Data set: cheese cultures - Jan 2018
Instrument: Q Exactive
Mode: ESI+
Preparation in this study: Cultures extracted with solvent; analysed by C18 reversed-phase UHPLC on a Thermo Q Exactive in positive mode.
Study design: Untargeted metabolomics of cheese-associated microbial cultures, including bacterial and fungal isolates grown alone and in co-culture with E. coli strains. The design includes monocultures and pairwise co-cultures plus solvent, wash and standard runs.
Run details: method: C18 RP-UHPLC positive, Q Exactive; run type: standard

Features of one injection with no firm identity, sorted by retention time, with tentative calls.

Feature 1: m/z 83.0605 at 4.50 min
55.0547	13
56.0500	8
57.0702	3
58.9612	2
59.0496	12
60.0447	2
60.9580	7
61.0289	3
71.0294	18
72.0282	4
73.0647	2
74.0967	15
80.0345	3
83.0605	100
Composition C4H7N2+; not identified further. A better scan would help confirm this.

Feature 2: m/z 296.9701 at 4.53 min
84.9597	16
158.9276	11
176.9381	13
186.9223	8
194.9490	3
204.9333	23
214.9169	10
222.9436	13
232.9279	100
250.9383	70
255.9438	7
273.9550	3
Reads as inorganic or metal-containing ion. (p = 0.80)

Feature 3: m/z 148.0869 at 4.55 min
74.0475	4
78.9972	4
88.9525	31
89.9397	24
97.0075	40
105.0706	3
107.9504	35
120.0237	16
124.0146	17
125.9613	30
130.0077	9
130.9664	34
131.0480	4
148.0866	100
Ion formula probably C8H10N3+. Another ion of the same compound would help confirm this. Much of the strong signal is not assigned to this ion.

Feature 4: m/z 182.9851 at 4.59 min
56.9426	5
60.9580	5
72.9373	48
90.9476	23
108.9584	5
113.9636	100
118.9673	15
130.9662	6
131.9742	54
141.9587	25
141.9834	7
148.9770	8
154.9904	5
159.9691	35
Reads as inorganic or metal-containing ion. (p = 0.80)

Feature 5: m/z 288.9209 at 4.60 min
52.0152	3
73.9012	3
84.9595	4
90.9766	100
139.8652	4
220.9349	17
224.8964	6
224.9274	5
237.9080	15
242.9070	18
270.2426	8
Reads as inorganic or metal-containing ion. (p = 0.80)

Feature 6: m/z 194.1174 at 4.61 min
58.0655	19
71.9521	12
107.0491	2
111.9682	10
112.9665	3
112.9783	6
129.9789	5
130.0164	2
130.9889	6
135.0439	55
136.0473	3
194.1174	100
Ion C11H16NO2+, likely [M]+ of C11H16NO2; structure open. (p = 0.81).
Ranked candidates for C11H16NO2 [M]+: 0.48 (4-carboxyphenyl)methyl-trimethylazanium, C[N+](C)(C)Cc1ccc(C(=O)O)cc1; 0.03 (3-carboxyphenyl)methyl-trimethylazanium, C[N+](C)(C)Cc1cccc(C(=O)O)c1; 0.49 not listed
Peak assignments: 58.0655: C3H8N+ (C8H8O2 lost); 107.0491: C7H7O+ (C4H9NO lost); 135.0439: C8H7O2+ (C3H9N lost); 194.1174: precursor

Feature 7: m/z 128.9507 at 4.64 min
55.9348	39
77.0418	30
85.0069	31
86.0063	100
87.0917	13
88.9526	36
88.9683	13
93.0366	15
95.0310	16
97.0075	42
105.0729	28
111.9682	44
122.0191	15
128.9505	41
Reads as inorganic or metal-containing ion. A better scan would help confirm this. (p = 0.78)

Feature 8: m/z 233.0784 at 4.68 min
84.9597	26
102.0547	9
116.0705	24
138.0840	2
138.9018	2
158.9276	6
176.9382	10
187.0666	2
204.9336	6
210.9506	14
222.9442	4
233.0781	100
Reads as inorganic or metal-containing ion. A better scan would help confirm this. (p = 0.78)

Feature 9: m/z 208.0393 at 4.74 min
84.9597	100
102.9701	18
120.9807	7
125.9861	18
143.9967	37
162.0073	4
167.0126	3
Reads as calcium adduct ion (CaC7H10N3O2+). (p = 0.80)

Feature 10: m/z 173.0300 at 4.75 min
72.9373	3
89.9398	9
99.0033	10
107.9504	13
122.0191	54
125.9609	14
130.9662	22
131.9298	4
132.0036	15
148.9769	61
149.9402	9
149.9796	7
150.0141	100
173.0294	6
Reads as inorganic or metal-containing ion. (p = 0.80)

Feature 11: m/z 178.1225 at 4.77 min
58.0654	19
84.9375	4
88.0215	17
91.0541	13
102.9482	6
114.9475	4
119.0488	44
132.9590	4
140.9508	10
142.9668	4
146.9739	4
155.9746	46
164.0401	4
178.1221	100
Composition C11H16NO+; not identified further.

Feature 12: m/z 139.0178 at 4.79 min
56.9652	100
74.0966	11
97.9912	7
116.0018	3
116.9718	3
Reads as inorganic or metal-containing ion. (p = 0.80)

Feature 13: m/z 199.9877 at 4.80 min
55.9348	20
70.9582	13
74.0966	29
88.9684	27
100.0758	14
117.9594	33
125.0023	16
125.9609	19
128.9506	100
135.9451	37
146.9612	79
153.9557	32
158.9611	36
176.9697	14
Reads as inorganic or metal-containing ion. (p = 0.80)

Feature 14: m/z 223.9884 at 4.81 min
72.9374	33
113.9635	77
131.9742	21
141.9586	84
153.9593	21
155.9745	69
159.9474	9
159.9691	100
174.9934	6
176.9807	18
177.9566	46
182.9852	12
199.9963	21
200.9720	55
Reads as inorganic or metal-containing ion. (p = 0.80)

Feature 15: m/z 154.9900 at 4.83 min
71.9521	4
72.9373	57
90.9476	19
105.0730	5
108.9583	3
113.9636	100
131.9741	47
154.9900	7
Reads as inorganic or metal-containing ion. (p = 0.80)

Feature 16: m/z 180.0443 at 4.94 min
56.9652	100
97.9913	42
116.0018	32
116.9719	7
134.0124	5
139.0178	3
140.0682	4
Reads as calcium adduct ion (CaC6H10N3O+). (p = 0.94)

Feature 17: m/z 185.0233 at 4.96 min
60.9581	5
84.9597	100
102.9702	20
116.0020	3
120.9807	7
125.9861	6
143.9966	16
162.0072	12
Reads as calcium adduct ion (CaC5H9N2O3+). (p = 0.93)

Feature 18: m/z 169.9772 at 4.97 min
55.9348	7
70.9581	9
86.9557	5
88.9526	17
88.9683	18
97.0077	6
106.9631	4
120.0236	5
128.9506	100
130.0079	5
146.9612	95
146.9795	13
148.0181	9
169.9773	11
Reads as inorganic or metal-containing ion. (p = 0.80)

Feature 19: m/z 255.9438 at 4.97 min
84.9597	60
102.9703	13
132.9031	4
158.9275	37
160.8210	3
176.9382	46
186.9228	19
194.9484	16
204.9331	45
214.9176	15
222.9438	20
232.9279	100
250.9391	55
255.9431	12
Reads as inorganic or metal-containing ion. (p = 0.80)

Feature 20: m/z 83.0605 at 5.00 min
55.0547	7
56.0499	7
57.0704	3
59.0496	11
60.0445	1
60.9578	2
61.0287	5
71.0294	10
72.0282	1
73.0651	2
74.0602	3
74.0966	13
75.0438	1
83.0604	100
Ion formula probably C4H7N2+.

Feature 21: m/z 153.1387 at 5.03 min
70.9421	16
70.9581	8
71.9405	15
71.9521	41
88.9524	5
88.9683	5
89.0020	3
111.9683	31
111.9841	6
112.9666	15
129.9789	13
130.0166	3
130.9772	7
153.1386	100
Ion formula probably C9H17N2+. Another ion of the same compound would help confirm this. Much of the strong signal is not assigned to this ion.

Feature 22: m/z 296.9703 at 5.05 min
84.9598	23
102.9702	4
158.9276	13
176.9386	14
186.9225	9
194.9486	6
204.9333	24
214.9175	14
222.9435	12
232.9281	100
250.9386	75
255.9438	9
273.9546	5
Reads as inorganic or metal-containing ion. (p = 0.80)

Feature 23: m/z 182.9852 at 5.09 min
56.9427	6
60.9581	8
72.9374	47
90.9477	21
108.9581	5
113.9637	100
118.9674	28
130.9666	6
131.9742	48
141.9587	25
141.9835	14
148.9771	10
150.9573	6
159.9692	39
Reads as inorganic or metal-containing ion. (p = 0.80)

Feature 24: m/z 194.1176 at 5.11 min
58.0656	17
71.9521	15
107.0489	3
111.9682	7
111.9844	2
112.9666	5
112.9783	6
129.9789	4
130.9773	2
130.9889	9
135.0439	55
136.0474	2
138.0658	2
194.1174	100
Ion C11H16NO2+, likely [M]+ of C11H16NO2; structure open. (p = 0.81).
Ranked candidates for C11H16NO2 [M]+: 0.48 (4-carboxyphenyl)methyl-trimethylazanium, C[N+](C)(C)Cc1ccc(C(=O)O)cc1; 0.03 (3-carboxyphenyl)methyl-trimethylazanium, C[N+](C)(C)Cc1cccc(C(=O)O)c1; 0.49 not listed
Peak assignments: 58.0656: C3H8N+ (C8H8O2 lost); 107.0489: C7H7O+ (C4H9NO lost); 135.0439: C8H7O2+ (C3H9N lost); 194.1174: precursor

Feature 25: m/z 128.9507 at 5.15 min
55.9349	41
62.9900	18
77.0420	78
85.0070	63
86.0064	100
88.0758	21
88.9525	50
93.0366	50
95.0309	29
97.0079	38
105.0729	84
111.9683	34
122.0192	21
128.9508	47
Ion formula probably C2H3Cl2O2+. The call may need more than this one scan. Much of the strong signal is not assigned to this ion.

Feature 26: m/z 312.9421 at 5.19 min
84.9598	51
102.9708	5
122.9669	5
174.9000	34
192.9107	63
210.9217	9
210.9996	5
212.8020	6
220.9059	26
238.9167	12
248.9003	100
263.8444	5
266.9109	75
Reads as inorganic or metal-containing ion. (p = 0.80)

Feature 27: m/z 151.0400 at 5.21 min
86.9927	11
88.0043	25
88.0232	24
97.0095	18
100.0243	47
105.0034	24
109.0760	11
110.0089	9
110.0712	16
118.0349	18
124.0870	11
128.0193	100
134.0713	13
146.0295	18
Mass differences fit 3 H2O to 97.0095.

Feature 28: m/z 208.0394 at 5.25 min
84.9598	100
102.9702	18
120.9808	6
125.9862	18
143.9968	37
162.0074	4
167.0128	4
Reads as calcium adduct ion (CaC7H10N3O2+). (p = 0.80)

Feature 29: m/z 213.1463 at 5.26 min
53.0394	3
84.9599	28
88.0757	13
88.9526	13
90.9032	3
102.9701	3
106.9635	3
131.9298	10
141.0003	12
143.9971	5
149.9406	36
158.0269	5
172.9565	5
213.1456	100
No confident match or formula.
